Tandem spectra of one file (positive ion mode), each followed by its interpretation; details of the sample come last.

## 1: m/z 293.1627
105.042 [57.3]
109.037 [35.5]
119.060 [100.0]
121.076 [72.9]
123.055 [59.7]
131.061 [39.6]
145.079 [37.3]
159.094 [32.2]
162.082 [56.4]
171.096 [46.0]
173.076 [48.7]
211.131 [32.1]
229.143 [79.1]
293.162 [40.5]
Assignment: Fragments with one fitting formula: 121.076 C7H9N2+, 119.060 C7H7N2+. tR 3.1 min.

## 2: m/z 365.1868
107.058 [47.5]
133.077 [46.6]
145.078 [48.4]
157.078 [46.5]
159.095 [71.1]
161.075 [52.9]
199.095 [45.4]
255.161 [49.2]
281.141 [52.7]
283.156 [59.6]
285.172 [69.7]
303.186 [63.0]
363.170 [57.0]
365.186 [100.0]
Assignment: Ion formula C22H25N2O3+; adduct and structure open. A better scan would help confirm this. tR 3.0 min.

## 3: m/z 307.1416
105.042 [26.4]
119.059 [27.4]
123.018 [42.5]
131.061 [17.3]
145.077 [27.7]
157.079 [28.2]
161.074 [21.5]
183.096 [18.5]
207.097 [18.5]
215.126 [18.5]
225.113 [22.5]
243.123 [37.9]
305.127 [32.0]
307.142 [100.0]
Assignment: Not annotated. tR 2.9 min.

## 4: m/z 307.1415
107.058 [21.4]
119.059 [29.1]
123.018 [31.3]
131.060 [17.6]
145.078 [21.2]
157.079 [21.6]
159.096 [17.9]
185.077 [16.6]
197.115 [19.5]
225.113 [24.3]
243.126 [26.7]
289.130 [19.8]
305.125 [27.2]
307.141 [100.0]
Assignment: Mass differences fit H2O to 289.130, CH2O2 + H2O to 243.126. tR 2.9 min.

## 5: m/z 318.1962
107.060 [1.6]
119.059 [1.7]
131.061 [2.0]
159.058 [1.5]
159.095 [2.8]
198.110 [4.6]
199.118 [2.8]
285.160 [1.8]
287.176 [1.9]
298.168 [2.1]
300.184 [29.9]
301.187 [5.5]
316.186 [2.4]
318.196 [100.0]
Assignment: Mass differences fit H2O to 300.184. tR 3.1 min.

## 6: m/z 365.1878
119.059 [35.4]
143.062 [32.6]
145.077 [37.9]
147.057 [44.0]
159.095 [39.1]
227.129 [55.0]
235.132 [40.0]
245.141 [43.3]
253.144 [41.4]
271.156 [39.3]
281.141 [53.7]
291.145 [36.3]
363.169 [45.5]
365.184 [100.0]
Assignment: Tentative composition C22H25N2O3+. A better scan would help confirm this. tR 3.0 min.

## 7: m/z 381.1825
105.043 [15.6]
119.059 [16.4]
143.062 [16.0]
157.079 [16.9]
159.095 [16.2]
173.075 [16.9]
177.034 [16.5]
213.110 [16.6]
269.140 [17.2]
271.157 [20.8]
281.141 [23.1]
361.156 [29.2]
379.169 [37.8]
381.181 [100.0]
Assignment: Tentative composition C22H25N2O4+. A better scan would help confirm this. tR 3.0 min.

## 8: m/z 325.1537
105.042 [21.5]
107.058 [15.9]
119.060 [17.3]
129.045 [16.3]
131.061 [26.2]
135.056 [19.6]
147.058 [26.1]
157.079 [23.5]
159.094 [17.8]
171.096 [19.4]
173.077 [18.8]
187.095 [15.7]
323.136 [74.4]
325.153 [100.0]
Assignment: Unknown. tR 2.9 min.

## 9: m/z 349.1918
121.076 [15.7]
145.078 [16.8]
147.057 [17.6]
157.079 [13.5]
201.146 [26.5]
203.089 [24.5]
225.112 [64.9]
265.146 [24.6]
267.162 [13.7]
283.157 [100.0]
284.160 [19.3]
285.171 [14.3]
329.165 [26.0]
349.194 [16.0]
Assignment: Tentative composition C22H25N2O2+. This ion alone may not settle the call. Much of the strong signal is not assigned to this ion. tR 3.2 min.

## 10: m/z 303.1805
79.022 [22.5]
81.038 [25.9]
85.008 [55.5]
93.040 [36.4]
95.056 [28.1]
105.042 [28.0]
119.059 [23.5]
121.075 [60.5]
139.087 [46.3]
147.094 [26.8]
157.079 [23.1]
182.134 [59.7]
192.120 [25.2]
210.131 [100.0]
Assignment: Unknown. tR 3.1 min.

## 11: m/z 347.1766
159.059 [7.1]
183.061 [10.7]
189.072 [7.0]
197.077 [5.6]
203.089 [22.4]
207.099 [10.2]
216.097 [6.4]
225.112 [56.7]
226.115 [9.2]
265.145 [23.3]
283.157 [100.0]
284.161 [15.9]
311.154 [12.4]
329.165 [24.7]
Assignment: Tentative composition C22H23N2O2+. This ion alone may not settle the call. tR 3.2 min.

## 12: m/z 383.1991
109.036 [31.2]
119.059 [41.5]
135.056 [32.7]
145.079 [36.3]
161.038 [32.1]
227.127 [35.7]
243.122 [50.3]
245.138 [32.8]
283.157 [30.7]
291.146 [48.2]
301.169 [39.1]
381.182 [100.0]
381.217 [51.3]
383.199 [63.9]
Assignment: No annotation. tR 3.1 min.

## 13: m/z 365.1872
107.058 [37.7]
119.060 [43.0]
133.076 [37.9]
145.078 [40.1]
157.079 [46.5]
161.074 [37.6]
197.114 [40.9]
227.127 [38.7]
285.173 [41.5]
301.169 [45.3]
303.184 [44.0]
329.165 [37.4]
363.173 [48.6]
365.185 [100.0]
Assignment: Tentative composition C22H25N2O3+. A better scan would help confirm this. tR 3.0 min.

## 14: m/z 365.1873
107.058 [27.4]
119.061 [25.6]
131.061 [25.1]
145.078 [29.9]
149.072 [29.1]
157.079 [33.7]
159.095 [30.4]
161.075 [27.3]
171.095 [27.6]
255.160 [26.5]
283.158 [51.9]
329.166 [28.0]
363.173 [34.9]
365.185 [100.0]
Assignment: Tentative composition C22H25N2O3+. A better scan would help confirm this. tR 3.1 min.

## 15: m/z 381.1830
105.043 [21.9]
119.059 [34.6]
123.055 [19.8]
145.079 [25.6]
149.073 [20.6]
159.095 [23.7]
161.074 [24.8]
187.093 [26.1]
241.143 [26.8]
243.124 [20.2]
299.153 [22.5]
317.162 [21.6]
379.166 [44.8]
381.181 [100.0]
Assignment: Tentative composition C22H25N2O4+. A better scan would help confirm this. tR 3.0 min.

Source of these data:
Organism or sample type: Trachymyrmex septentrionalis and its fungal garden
Instrument: impact HD
Study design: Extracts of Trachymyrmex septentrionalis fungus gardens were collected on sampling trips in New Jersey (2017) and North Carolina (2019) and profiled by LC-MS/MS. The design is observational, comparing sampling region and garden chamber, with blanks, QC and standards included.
Extract: dichloromethane:methanol 2:1
Latitude and longitude as deposited: 34.93 N, 79.36 W
Material: fungus garden
Data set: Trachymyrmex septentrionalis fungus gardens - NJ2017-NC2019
